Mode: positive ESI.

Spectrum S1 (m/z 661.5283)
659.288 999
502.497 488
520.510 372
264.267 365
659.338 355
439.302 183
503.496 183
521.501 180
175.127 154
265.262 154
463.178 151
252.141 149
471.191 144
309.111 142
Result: Tentative composition C36H74N2O6P+. tR 8.0 min.

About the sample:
Organism listed for the study: Pseudomonas aeruginosa group
Instrument: maXis
Study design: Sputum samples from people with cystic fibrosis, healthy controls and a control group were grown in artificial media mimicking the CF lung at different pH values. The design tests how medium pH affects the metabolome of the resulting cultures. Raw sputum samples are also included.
Material: sputum culture in artificial CF medium
Health: cystic fibrosis
Setting: pH 8
Title: WinCF pH Experiments
Keywords: cystic fibrosis
